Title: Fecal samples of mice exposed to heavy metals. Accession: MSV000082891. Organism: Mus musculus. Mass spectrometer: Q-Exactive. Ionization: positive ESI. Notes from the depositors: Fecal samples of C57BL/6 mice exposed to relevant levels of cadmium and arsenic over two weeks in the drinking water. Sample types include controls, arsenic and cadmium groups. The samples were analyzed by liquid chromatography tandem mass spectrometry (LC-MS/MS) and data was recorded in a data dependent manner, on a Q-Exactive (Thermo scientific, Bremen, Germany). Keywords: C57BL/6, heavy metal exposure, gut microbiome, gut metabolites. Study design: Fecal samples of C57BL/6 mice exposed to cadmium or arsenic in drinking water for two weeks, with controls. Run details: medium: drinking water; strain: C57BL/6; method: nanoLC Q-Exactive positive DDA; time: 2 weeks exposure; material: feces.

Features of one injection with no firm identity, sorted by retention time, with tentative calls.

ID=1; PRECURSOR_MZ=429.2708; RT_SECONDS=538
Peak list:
    70.0659 : 788 = C4H8N+
    72.0816 : 773 = C4H10N+
    74.0608 : 70 = C3H8NO+
    84.0451 : 88 = C4H6NO+
    84.0814 : 300 = C5H10N+
    86.0970 : 1000 = C5H12N+
    102.0555 : 76 = C4H8NO2+
    110.0717 : 137 = C5H8N3+
    114.0666 : 75 = C4H8N3O+
    116.0710 : 622 = C5H10NO2+
    120.0812 : 111 = C8H10N+
    129.1026 : 282 = C6H13N2O+
    130.0866 : 122 = C6H12NO2+
    136.0759 : 68 = C8H10NO+
    143.1182 : 98 = C7H15N2O+
    147.1130 : 133 = C6H15N2O2+
    155.1181 : 115 = C8H15N2O+
    156.0769 : 62 = C6H10N3O2+
    169.1340 : 55 = C9H17N2O+
    171.1131 : 90 = C8H15N2O2+
    173.1288 : 392 = C8H17N2O2+
    187.1445 : 167 = C9H19N2O2+
    188.1761 : 62 = C9H22N3O+
    197.1289 : 372 = C10H17N2O2+
    199.1077 : 71 = C9H15N2O3+
    201.1238 : 591 = C9H17N2O3+
    215.1395 : 679 = C10H19N2O3+
    229.1549 : 251 = C11H21N2O3+
    251.1757 : 173 = C14H23N2O2+ (loss of C6H14N2O4)
    283.0602 : 106
    296.1977 : 71 = C15H26N3O3+ (loss of C5H11NO3)
    345.1311 : 143
    357.2542 : 60
    375.2649 : 120
    393.2757 : 178
    411.2871 : 134
Interpretation: Ion formula probably C20H37N4O6+.

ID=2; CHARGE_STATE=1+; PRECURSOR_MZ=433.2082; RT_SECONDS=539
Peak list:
    70.0659 : 178 = C4H8N+
    72.0815 : 156 = C4H10N+
    84.0814 : 101 = C5H10N+
    86.0970 : 880 = C5H12N+
    113.1077 : 74 = C6H13N2+
    116.0709 : 42 = C5H10NO2+
    120.0811 : 54 = C8H10N+
    129.1025 : 101 = C6H13N2O+
    130.0654 : 92 = C9H8N+
    132.0810 : 137 = C9H10N+
    141.1023 : 1000 = C7H13N2O+
    144.0809 : 69 = C10H10N+
    159.0918 : 407 = C10H11N2+
    170.0603 : 55 = C11H8NO+
    187.0870 : 161 = C11H11N2O+
    227.1544 : 57 = C15H19N2+
    272.1761 : 232 = C16H22N3O+ (loss of C5H7NO5)
    303.0978 : 473 = C15H15N2O5+ (loss of C6H14N2O)
    320.1245 : 60 = C15H18N3O5+ (loss of C6H11NO)
Interpretation: [M+H]+ of C21H28N4O6; a weak lead is CCC(C)C(N)C(=O)NC(Cc1c[nH]c2ccccc12)C(=O)NC(CC(=O)O)C(=O)O or something close to it. Class: Polypeptides.
Candidates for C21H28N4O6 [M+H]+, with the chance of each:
- CCC(C)C(N)C(=O)NC(Cc1c[nH]c2ccccc12)C(=O)NC(CC(=O)O)C(=O)O: 0.25
- CC(C)CC(N)C(=O)NC(Cc1c[nH]c2ccccc12)C(=O)NC(CC(=O)O)C(=O)O: 0.17
- other: 0.58

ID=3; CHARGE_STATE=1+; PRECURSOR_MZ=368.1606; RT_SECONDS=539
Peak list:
    84.0814 : 42 = C5H10N+
    86.0970 : 62 = C5H12N+
    130.0653 : 392 = C9H8N+
    132.0809 : 214 = C9H10N+
    136.0758 : 163 = C8H10NO+
    144.0809 : 429 = C10H10N+
    159.0918 : 1000 = C10H11N2+
    162.0550 : 116 = C9H8NO2+
    170.0601 : 249 = C11H8NO+ (loss of C9H14N2O3)
    351.1342 : 99 = C20H19N2O4+ (loss of NH3)
Interpretation: [M+H]+ of C20H21N3O4; a weak lead is Tryptophyltyrosine, NC(Cc1c[nH]c2ccccc12)C(=O)NC(Cc1ccc(O)cc1)C(=O)O or something close to it. Class: Carboxylic acids and derivatives.
Candidates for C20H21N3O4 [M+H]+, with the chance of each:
- Tryptophyltyrosine, NC(Cc1c[nH]c2ccccc12)C(=O)NC(Cc1ccc(O)cc1)C(=O)O: 0.61
- YW dipeptide, NC(Cc1ccc(O)cc1)C(=O)NC(Cc1c[nH]c2ccccc12)C(=O)O: 0.04
- other: 0.35

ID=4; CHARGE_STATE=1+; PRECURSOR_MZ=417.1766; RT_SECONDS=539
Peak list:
    70.0659 : 1000 = C4H8N+
    72.0815 : 100 = C4H10N+
    86.0971 : 157 = C5H12N+
    129.1026 : 48 = C6H13N2O+
    159.0919 : 63 = C10H11N2+
    173.1288 : 57 = C8H17N2O2+
    185.0924 : 276 = C8H13N2O3+
    188.0709 : 144 = C11H10NO2+
    205.0976 : 73 = C11H13N2O2+
    213.0874 : 170 = C9H13N2O4+
    320.1248 : 85 = C15H18N3O5+ (loss of C5H7NO)
Interpretation: [M+H]+ of C20H24N4O6; probably O=C(O)CC(NC(=O)C1CCCN1)C(=O)NC(Cc1c[nH]c2ccccc12)C(=O)O or a near isomer. Class: Carboxylic acids and derivatives.
Candidates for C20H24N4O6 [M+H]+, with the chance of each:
- O=C(O)CC(NC(=O)C1CCCN1)C(=O)NC(Cc1c[nH]c2ccccc12)C(=O)O: 0.72
- other: 0.28

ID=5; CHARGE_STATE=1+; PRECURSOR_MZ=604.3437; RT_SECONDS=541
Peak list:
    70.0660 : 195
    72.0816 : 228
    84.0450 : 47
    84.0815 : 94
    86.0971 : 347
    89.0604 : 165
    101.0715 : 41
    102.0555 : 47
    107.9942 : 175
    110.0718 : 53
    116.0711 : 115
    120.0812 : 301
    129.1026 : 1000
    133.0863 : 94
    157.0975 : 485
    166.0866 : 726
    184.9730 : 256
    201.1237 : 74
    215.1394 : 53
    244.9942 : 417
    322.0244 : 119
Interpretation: Fragments with one fitting formula: 120.0812 C8H10N+, 116.0711 C5H10NO2+, 110.0718 C5H8N3+, 89.0604 C4H9O2+, 86.0971 C5H12N+, 84.0815 C5H10N+, 72.0816 C4H10N+, 70.0660 C4H8N+. Possible markers: 120.0812 (phenylalanine immonium), 89.0604 (polyethylene glycol unit), 86.0971 (leucine or isoleucine immonium). No confident formula. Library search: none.

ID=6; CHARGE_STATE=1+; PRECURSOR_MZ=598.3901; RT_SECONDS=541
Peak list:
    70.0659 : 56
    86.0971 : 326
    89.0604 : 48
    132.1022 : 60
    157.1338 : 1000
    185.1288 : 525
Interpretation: Fragments with one fitting formula: 86.0971 C5H12N+, 70.0659 C4H8N+. Possible markers: 86.0971 (leucine or isoleucine immonium). No confident formula. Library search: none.

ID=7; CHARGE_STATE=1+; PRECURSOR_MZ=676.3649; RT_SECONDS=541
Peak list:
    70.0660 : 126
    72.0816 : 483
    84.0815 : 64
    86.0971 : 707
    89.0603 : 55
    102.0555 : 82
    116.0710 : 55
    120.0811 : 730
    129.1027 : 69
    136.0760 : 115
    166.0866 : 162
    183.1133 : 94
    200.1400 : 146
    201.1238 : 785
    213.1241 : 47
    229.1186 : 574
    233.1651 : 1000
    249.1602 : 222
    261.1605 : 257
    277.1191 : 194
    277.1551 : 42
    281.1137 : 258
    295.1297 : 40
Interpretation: Fragments with one fitting formula: 120.0811 C8H10N+, 116.0710 C5H10NO2+, 102.0555 C4H8NO2+, 89.0603 C4H9O2+, 86.0971 C5H12N+, 84.0815 C5H10N+, 72.0816 C4H10N+, 70.0660 C4H8N+. Possible markers: 120.0811 (phenylalanine immonium), 86.0971 (leucine or isoleucine immonium). No confident formula. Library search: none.

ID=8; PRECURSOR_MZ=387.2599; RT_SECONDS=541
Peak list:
    70.0659 : 106 = C4H8N+
    72.0816 : 218 = C4H10N+
    84.0815 : 155 = C5H10N+
    86.0971 : 1000 = C5H12N+
    89.0603 : 325
    110.0718 : 50 = C5H8N3+
    116.0711 : 72 = C5H10NO2+
    129.1026 : 244 = C6H13N2O+
    133.0862 : 154
    157.0974 : 91 = C7H13N2O2+
    231.1708 : 114 = C11H23N2O3+ (loss of C7H12N2O2)
    265.0868 : 43
    283.1758 : 47
Interpretation: Ion C18H35N4O5+, likely [M+H]+ of C18H34N4O5; structure open. Class: Polypeptides.
Candidates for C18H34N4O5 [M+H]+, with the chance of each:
- CCC(C)C(NC(=O)C(NC(=O)C(NC(=O)CN)C(C)C)C(C)C)C(=O)O (in silico): 0.08
- CC(C)CC(NC(=O)C(NC(=O)C(NC(=O)CN)C(C)C)C(C)C)C(=O)O (in silico): 0.03
- other: 0.89

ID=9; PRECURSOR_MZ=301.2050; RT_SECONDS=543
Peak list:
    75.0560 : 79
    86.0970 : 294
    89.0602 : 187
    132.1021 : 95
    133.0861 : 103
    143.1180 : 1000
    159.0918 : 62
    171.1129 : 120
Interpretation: Fragments with one fitting formula: 89.0602 C4H9O2+, 86.0970 C5H12N+, 75.0560 C2H7N2O+. Possible markers: 89.0602 (polyethylene glycol unit), 86.0970 (leucine or isoleucine immonium). No confident formula. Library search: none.

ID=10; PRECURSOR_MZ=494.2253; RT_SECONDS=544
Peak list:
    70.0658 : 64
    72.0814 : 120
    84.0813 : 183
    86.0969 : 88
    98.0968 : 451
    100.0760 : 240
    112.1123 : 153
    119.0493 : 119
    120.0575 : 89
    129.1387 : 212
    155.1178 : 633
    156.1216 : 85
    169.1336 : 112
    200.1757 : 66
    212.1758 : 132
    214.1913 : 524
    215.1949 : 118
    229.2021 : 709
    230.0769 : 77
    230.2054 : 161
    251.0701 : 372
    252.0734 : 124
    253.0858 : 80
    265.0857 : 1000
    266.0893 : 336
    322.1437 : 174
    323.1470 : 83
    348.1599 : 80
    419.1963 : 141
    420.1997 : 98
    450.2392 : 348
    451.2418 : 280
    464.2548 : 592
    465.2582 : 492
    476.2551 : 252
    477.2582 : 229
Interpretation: Losses from the precursor: C2H5NO2 to 419.1963. Fragments with one fitting formula: 129.1387 C7H17N2+, 112.1123 C7H14N+, 98.0968 C6H12N+, 86.0969 C5H12N+, 84.0813 C5H10N+, 72.0814 C4H10N+, 70.0658 C4H8N+. Possible markers: 84.0813 (lysine or pipecolate immonium). No confident formula. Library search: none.

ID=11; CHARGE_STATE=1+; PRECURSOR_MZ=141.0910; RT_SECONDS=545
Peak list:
    55.0552 : 61 = C4H7+ (loss of C4H6O2)
    56.9432 : 135
    57.0344 : 101 = C3H5O+ (loss of C5H8O)
    57.0708 : 68 = C4H9+ (loss of C4H4O2)
    67.0551 : 250 = C5H7+ (loss of C3H6O2)
    69.0707 : 49 = C5H9+ (loss of C3H4O2)
    71.0499 : 103 = C4H7O+ (loss of C4H6O)
    72.9380 : 126
    79.0549 : 72 = C6H7+ (loss of C2H6O2)
    81.0342 : 59 = C5H5O+ (loss of C3H8O)
    81.0706 : 395 = C6H9+ (loss of C2H4O2)
    83.0499 : 120 = C5H7O+ (loss of C3H6O)
    83.0860 : 45 = C6H11+ (loss of C2H2O2)
    85.0290 : 61 = C4H5O2+ (loss of C4H8)
    90.9483 : 57
    93.0705 : 40 = C7H9+ (loss of CH4O2)
    95.0498 : 149 = C6H7O+ (loss of C2H6O)
    95.0861 : 1000 = C7H11+ (loss of CH2O2)
    97.0654 : 93 = C6H9O+ (loss of C2H4O)
    97.9693 : 58
    99.0449 : 49 = C5H7O2+ (loss of C3H6)
    99.0810 : 678 = C6H11O+ (loss of C2H2O)
    113.9641 : 497
    123.0809 : 477 = C8H11O+ (loss of H2O)
    123.1171 : 112
    131.9747 : 87
    141.0912 : 317 = precursor
Interpretation: Ion C8H13O2+, likely [M+H]+ of C8H12O2; structure open.

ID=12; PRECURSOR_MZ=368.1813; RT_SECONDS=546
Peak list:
    70.0659 : 54 = C4H8N+
    72.0816 : 260 = C4H10N+
    84.0815 : 78 = C5H10N+
    86.0971 : 123 = C5H12N+
    120.0812 : 48 = C8H10N+
    129.1026 : 57 = C6H13N2O+
    130.0655 : 46 = C9H8N+
    136.0759 : 1000 = C8H10NO+
    159.0919 : 88 = C10H11N2+
    188.0709 : 463 = C11H10NO2+ (loss of C6H16N2O4)
    191.0821 : 42 = C10H11N2O2+ (loss of C7H15NO4)
    205.0976 : 349 = C11H13N2O2+ (loss of C6H13NO4)
    223.1081 : 43 = C11H15N2O3+ (loss of C6H11NO3)
    269.1137 : 227 = C12H17N2O5+ (loss of C5H9NO)
    322.2137 : 63
    368.1823 : 236 = precursor
Interpretation: Ion C17H26N3O6+, likely [M+H]+ of C17H25N3O6; structure open.

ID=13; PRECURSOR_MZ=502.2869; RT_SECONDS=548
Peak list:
    70.0659 : 117 = C4H8N+
    72.0816 : 268 = C4H10N+
    84.0451 : 80 = C4H6NO+
    84.0815 : 101 = C5H10N+
    86.0971 : 1000 = C5H12N+
    102.0555 : 79 = C4H8NO2+
    110.0718 : 45 = C5H8N3+
    114.0666 : 46 = C4H8N3O+
    116.0710 : 64 = C5H10NO2+
    129.0662 : 123 = C5H9N2O2+
    129.1026 : 145 = C6H13N2O+
    132.1022 : 97 = C6H14NO2+
    143.1182 : 75 = C7H15N2O+
    147.0766 : 50 = C5H11N2O3+
    157.1338 : 85 = C8H17N2O+
    159.0766 : 65 = C6H11N2O3+
    171.1131 : 62 = C8H15N2O2+
    173.1288 : 133 = C8H17N2O2+
    185.1291 : 58 = C9H17N2O2+
    185.1652 : 109 = C10H21N2O+
    187.0718 : 75 = C7H11N2O4+
    187.1081 : 65 = C8H15N2O3+
    200.1398 : 78 = C9H18N3O2+
    201.1240 : 103 = C9H17N2O3+
    212.1036 : 47 = C9H14N3O3+
    213.1602 : 53 = C11H21N2O2+
    215.1033 : 88 = C9H15N2O4+
    215.1390 : 49
    240.0982 : 199 = C10H14N3O4+
    241.0816 : 47
    245.1864 : 74 = C12H25N2O3+
    258.1089 : 142 = C10H16N3O5+
    272.1244 : 95 = C11H18N3O5+
    272.1606 : 49 = C12H22N3O4+
    286.1405 : 52 = C12H20N3O5+
    300.1559 : 100 = C13H22N3O5+
Interpretation: Ion formula probably C22H40N5O8+. This ion alone may not settle the call.

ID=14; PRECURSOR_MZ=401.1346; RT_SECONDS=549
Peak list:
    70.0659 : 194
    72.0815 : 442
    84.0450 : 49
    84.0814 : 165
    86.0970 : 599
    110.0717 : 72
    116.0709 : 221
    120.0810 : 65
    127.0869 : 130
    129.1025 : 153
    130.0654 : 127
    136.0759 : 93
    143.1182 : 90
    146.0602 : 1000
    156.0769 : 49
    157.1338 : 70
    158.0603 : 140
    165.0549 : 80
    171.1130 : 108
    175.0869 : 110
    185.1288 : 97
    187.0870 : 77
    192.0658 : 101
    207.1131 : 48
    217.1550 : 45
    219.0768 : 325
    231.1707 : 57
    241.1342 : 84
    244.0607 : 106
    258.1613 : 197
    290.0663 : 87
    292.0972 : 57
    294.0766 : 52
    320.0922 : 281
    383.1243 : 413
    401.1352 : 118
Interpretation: Losses from the precursor: H2O to 383.1243. Ranked ion formulas (unconfirmed): C20H21N2O7+, score 0.84. Top candidate: [M+H]+ of C20H20N2O7. If C20H21N2O7+: peaks explained: 383.1243 C20H19N2O6+, 320.0922 C19H14NO4+, 294.0766 C17H12NO4+, 292.0972 C18H14NO3+, 290.0663 C14H12NO6+, 244.0607 C13H10NO4+, 241.1342 C15H17N2O+, 219.0768 C11H11N2O3+, 207.1131 C11H15N2O2+, 192.0658 C10H10NO3+, 187.0870 C11H11N2O+, 175.0869 C10H11N2O+, 171.1130 C8H15N2O2+, 165.0549 C9H9O3+, 158.0603 C10H8NO+, 146.0602 C9H8NO+, 136.0759 C8H10NO+, 130.0654 C9H8N+, 129.1025 C6H13N2O+, 127.0869 C6H11N2O+, 120.0810 C8H10N+, 116.0709 C5H10NO2+, 86.0970 C5H12N+, 84.0814 C5H10N+, 84.0450 C4H6NO+, 72.0815 C4H10N+, 70.0659 C4H8N+. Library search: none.

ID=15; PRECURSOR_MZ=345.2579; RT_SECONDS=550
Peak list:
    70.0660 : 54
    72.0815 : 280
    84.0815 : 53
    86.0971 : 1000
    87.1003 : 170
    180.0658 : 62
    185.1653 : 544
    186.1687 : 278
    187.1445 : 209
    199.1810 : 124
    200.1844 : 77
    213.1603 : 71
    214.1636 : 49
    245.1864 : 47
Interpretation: Fragments with one fitting formula: 86.0971 C5H12N+, 84.0815 C5H10N+, 72.0815 C4H10N+, 70.0660 C4H8N+. Possible markers: 86.0971 (leucine or isoleucine immonium). No confident formula. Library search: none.
